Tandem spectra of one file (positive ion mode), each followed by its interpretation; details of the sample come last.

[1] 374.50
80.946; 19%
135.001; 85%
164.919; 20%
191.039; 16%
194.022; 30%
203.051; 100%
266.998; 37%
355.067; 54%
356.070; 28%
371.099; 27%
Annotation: Likely siloxane background ion. A better scan would help confirm this. It comes off at 136 s.

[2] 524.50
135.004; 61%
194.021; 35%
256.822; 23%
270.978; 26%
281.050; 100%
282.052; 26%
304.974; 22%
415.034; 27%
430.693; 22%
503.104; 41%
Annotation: Likely siloxane background ion. A better scan would help confirm this. It comes off at 134 s.

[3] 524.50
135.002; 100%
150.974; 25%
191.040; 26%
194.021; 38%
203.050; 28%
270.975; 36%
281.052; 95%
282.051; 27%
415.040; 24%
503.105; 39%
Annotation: Likely siloxane background ion. A better scan would help confirm this. It comes off at 136 s.

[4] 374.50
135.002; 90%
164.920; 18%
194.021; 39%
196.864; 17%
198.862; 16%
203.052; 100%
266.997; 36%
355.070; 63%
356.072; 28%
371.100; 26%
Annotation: Likely siloxane background ion. A better scan would help confirm this. It comes off at 137 s.

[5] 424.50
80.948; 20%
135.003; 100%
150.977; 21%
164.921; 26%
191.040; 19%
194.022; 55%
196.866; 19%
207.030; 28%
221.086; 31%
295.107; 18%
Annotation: Likely siloxane background ion. A better scan would help confirm this. It comes off at 136 s.

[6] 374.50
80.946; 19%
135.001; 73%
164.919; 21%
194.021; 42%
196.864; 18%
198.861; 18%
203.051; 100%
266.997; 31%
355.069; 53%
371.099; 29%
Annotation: Likely siloxane background ion. A better scan would help confirm this. It comes off at 135 s.

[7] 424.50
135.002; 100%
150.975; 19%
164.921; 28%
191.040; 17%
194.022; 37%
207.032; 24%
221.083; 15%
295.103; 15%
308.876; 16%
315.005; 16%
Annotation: Likely siloxane background ion. A better scan would help confirm this. It comes off at 138 s.

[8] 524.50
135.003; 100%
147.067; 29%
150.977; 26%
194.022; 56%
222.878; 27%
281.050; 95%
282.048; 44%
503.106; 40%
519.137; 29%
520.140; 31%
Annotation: Likely siloxane background ion. A better scan would help confirm this. It comes off at 135 s.

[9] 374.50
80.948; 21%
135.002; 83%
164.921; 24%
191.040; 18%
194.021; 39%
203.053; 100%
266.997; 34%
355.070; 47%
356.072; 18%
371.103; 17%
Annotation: Likely siloxane background ion. A better scan would help confirm this. It comes off at 136 s.

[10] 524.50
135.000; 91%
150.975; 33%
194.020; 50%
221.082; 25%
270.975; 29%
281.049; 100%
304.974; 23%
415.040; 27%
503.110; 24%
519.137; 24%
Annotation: Likely siloxane background ion. A better scan would help confirm this. It comes off at 136 s.

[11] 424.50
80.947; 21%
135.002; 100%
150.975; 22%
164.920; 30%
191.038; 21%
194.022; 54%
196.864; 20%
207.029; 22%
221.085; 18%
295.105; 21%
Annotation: Likely siloxane background ion. A better scan would help confirm this. It comes off at 136 s.

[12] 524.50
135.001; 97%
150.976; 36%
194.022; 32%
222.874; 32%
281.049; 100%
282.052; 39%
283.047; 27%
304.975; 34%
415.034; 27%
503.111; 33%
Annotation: Likely siloxane background ion. A better scan would help confirm this. It comes off at 137 s.

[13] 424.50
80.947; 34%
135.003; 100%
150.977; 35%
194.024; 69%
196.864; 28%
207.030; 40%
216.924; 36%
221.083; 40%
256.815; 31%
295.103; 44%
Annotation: Likely siloxane background ion. A better scan would help confirm this. It comes off at 134 s.

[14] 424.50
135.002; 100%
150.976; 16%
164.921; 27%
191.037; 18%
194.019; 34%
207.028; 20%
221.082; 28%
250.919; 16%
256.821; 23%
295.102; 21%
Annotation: Likely siloxane background ion. A better scan would help confirm this. It comes off at 137 s.

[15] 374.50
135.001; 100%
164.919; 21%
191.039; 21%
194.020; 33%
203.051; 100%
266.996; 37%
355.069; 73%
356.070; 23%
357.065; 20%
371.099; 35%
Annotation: Likely siloxane background ion. A better scan would help confirm this. It comes off at 138 s.

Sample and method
Species: Homo sapiens
Instrument: TripleTOF 5600+
Run details: method: SWATH positive mode; material: serum; clinical group: NASH with hepatocellular carcinoma
Study: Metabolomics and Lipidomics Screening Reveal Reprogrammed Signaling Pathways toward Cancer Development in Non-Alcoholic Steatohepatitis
